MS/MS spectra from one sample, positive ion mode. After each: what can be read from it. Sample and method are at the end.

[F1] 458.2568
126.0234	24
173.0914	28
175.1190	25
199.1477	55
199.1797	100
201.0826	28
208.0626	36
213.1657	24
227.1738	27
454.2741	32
Not annotated. Elutes at 226 s.

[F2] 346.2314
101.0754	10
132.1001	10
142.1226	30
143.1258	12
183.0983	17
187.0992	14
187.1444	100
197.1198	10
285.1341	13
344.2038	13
No annotation. Elutes at 227 s.

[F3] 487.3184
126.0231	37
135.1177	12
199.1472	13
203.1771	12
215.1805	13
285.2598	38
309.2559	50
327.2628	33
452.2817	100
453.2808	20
Mass differences fit H2O + NH3 to 452.2817. Small ions: 135.1177 C10H15+. Candidate ion formulas, none certain: C25H47N2O5S+ (93% of fragment height). Elutes at 287 s.

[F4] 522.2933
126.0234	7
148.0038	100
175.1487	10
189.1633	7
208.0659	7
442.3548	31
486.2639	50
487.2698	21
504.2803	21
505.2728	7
Mass differences fit H2O to 504.2803. Elutes at 300 s.

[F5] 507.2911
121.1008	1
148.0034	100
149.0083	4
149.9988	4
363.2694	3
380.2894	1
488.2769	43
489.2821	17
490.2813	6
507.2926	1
Tentatively Taurolithocholic acid, CC(CCC(=O)NCCS(=O)(=O)O)C1CCC2C3CCC4CC(O)CCC4(C)C3CCC12C or a related isomer (C26H45NO5S, [M+Na]+). What was isolated is the M+1 isotope of that ion. Elutes at 316 s.

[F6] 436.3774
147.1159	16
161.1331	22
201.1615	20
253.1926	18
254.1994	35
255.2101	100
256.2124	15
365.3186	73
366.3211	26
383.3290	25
Ion formula C27H50NO3+; adduct and structure open. Much of the strong signal is not assigned to this ion. Elutes at 388 s.

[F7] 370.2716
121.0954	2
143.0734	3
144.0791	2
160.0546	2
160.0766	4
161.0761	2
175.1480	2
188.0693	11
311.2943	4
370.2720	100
Small ions: 121.0954 C4H13N2O2+. Elutes at 411 s.

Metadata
Source given for the study: animalia
Instrument: maXis
Preparation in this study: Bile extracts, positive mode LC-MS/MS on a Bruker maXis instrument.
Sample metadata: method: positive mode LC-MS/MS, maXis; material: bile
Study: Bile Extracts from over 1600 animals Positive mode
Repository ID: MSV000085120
